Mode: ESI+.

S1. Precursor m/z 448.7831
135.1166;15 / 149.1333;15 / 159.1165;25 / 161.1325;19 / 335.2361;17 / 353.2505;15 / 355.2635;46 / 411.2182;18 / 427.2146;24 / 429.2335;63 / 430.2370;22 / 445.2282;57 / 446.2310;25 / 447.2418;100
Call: Low-mass fragments fit 161.1325 C12H17+, 159.1165 C12H15+, 149.1333 C11H17+, 135.1166 C10H15+. No confident formula. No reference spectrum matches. RT 5.4 min.

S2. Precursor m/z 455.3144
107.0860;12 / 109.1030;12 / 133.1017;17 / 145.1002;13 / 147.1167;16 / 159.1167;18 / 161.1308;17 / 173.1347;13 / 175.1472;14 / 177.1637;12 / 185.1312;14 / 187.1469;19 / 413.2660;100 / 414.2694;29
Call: Best ion formula, uncertain: C29H43O4+. A better scan would help confirm this. RT 6.1 min.

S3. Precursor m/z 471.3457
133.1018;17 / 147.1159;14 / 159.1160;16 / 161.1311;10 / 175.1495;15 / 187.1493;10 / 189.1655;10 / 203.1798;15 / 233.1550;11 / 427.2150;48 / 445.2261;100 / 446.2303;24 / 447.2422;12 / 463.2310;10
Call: Best ion formula, uncertain: C30H47O4+. The call may need more than this one scan. Much of the strong signal is not assigned to this ion. RT 6.2 min.

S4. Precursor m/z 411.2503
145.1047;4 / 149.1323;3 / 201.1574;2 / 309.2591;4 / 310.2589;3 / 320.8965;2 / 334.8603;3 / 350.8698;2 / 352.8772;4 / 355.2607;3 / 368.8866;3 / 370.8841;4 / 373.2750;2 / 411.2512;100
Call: The ion is C24H36NaO4+. A better scan would help confirm this. RT 6.2 min.

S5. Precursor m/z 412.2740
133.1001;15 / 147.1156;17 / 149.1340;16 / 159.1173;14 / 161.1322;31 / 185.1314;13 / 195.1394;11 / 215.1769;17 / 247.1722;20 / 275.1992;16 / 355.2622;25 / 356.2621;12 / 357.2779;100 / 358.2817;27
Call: Low-mass fragments fit 161.1322 C12H17+, 159.1173 C12H15+. No confident formula. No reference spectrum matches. RT 6.4 min.

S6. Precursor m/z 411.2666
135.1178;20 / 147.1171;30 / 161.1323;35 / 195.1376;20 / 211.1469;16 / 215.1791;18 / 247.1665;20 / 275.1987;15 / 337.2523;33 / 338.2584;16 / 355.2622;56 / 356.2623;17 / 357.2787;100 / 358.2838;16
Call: Low-mass fragments fit 161.1323 C12H17+, 147.1171 C11H15+, 135.1178 C10H15+. No confident formula. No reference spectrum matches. RT 6.5 min.

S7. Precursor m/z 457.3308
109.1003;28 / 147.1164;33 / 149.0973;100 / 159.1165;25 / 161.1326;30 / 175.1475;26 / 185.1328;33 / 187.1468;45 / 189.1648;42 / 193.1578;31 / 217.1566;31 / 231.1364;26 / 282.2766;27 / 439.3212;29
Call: C29H45O4+; most likely C29H44O4 as [M+H]+. No structure assigned. RT 6.7 min.

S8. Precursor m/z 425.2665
105.0698;7 C8H9+ / 121.0992;7 / 123.1182;7 / 145.1007;6 C11H13+ / 147.1169;12 C11H15+ / 149.1334;6 C11H17+ / 161.1336;9 C12H17+ / 205.1598;6 C14H21O+ / 337.2047;19 / 355.2108;7 / 425.2671;100 C25H38NaO4+ (precursor)
Call: Best ion formula, uncertain: C25H38NaO4+. A better scan would help confirm this. (p = 0.72). RT 7.1 min.

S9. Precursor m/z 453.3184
115.0364;13 C3H8NaO3+ / 131.0029;3 / 198.1277;3 / 337.2076;5 / 453.3188;100 C24H46NaO6+ (precursor)
Call: Best ion formula, uncertain: C24H46NaO6+. (p = 0.70). RT 7.2 min.

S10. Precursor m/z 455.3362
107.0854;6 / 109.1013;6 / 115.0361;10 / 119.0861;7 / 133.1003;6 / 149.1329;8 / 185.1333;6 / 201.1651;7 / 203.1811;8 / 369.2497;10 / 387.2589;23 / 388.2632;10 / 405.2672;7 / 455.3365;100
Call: Best ion formula, uncertain: C24H48NaO6+. A better scan would help confirm this. RT 7.6 min.

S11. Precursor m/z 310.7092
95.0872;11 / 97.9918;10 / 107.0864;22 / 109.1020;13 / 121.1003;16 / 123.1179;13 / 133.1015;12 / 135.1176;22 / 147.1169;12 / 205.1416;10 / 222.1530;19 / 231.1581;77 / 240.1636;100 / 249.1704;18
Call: Low-mass fragments fit 109.1020 C8H13+, 107.0864 C8H11+. No confident formula. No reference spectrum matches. RT 7.7 min.

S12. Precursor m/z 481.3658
109.1025;10 / 135.1188;8 / 161.1318;10 C12H17+ / 163.1453;7 / 165.0894;13 C8H14NaO2+ / 175.1489;10 C13H19+ / 203.1797;7 C15H23+ / 215.1797;8 C16H23+ / 219.1735;7 C15H23O+ / 221.1894;8 C15H25O+ / 343.2227;7 C20H32NaO3+ / 423.3639;10 C30H47O+ / 479.3109;8 / 481.3664;100 C30H50NaO3+ (precursor)
Call: C30H50NaO3+; most likely C30H50O3 as [M+Na]+. No structure assigned. A better scan would help confirm this. (p = 0.79). RT 7.7 min.

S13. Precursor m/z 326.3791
186.2219;21 C12H28N+ / 187.2239;4 / 326.3776;100 C22H48N+ (precursor)
Call: Didecyl-dimethylammonium, CCCCCCCCCC[N+](C)(C)CCCCCCCCCC or a close isomer (C22H48N, [M]+). Likely class: Organonitrogen compounds. (p = 0.96). RT 7.8 min.
Possible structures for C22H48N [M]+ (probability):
  Didecyl-dimethylammonium, CCCCCCCCCC[N+](C)(C)CCCCCCCCCC (0.96)
  something else (0.04)

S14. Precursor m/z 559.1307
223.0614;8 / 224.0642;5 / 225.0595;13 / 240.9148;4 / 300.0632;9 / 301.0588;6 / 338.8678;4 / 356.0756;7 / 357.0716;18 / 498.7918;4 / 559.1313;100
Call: Likely siloxane background ion. A better scan would help confirm this. (p = 0.93). RT 8.7 min.

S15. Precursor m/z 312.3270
71.0511;4 / 88.0755;13 C4H10NO+ / 312.3273;100 C20H42NO+ (precursor)
Call: C20H42NO+; most likely C20H41NO as [M+H]+. No structure assigned. (p = 0.97). RT 9.2 min.
Possible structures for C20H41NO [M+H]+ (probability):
  N-hexadecylbutanamide, CCCCCCCCCCCCCCCCNC(=O)CCC (0.46)
  something else (0.54)

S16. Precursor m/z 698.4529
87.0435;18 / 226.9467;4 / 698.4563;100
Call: Likely siloxane background ion. A better scan would help confirm this. (p = 0.93). RT 9.7 min.

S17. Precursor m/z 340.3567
88.0760;12 C4H10NO+ / 338.3364;4 / 340.3582;100 C22H46NO+ (precursor)
Call: C22H46NO+; most likely C22H45NO as [M+H]+. No structure assigned. (p = 0.93). RT 9.8 min.
Possible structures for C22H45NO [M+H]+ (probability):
  4-octadecylmorpholine, CCCCCCCCCCCCCCCCCCN1CCOCC1 (0.15)
  N-octadecylbutanamide, CCCCCCCCCCCCCCCCCCNC(=O)CCC (0.04)
  something else (0.81)

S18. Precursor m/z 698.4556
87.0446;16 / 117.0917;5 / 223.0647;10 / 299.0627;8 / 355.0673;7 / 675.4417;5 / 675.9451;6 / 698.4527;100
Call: Likely siloxane background ion. (p = 0.95). RT 9.8 min.

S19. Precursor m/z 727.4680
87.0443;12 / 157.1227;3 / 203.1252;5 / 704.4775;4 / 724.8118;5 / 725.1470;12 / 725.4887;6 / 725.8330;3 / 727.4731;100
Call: Low-mass fragments fit 157.1227 C9H17O2+, 87.0443 C4H7O2+. No confident formula. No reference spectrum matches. RT 9.9 min.

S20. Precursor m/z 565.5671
158.9637;7 / 184.8897;5 / 226.9530;14 / 281.2944;17 C18H37N2+ / 282.2793;100 C18H36NO+ / 283.2797;17 / 299.3032;22 / 300.3069;14 / 309.3263;13 C20H41N2+ / 310.3095;95 C20H40NO+ / 311.3159;21 / 327.3355;17 C20H43N2O+ / 563.3735;13 / 565.5650;11 C36H73N2O2+ (precursor)
Call: [M+H]+ of C36H72N2O2; probably N-[2-(hexadecanoylamino)ethyl]octadecanamide, CCCCCCCCCCCCCCCCCC(=O)NCCNC(=O)CCCCCCCCCCCCCCC or a near isomer. (p = 0.72). RT 10.3 min.
Possible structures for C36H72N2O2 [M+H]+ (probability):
  N-[2-(hexadecanoylamino)ethyl]octadecanamide, CCCCCCCCCCCCCCCCCC(=O)NCCNC(=O)CCCCCCCCCCCCCCC (0.72)
  something else (0.28)

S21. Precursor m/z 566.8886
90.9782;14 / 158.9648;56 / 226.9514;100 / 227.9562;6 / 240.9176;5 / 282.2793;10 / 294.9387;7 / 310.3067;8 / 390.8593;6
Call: Likely inorganic or metal-containing ion. (p = 0.80). RT 11.1 min.

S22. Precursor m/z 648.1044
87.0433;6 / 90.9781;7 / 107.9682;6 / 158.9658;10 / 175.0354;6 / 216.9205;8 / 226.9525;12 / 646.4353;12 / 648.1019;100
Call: Likely inorganic or metal-containing ion. A better scan would help confirm this. (p = 0.77). RT 11.4 min.

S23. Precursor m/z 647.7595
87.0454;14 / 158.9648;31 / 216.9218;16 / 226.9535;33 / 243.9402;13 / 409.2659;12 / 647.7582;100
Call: Likely inorganic or metal-containing ion. (p = 0.65). RT 11.4 min.

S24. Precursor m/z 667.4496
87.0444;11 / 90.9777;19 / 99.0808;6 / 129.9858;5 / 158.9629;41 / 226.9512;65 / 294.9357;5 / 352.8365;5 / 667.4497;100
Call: Low-mass fragments fit 99.0808 C6H11O+, 87.0444 C4H7O2+. No confident formula. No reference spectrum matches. RT 11.7 min.

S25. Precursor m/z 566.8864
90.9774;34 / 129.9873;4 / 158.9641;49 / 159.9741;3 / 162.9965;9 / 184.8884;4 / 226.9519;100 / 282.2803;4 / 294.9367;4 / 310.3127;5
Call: Likely inorganic or metal-containing ion. (p = 0.80). RT 11.7 min.

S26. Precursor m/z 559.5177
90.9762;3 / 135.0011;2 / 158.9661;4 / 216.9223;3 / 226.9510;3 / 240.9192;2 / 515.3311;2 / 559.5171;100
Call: Likely inorganic or metal-containing ion. (p = 0.80). RT 11.8 min.

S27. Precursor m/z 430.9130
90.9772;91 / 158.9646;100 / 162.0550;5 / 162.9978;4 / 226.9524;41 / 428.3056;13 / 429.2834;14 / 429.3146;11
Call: Likely inorganic or metal-containing ion. (p = 0.80). RT 11.9 min.

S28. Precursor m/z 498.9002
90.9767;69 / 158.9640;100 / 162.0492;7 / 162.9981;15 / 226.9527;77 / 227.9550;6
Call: Reads as salt cluster ion (C7H3O10F6Na6+). (p = 0.96). RT 11.9 min.

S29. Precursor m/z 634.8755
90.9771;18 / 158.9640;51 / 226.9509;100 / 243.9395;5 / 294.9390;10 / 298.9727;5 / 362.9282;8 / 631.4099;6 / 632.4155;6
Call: Likely inorganic or metal-containing ion. (p = 0.80). RT 12.0 min.

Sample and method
Source: Mus musculus
MS platform: maXis
Preparation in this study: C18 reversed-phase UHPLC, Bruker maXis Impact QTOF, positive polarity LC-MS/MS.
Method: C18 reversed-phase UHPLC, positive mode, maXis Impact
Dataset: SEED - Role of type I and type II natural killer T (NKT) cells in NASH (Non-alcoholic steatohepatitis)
Tags: metabolomics, Non-alcoholic steatohepatitis
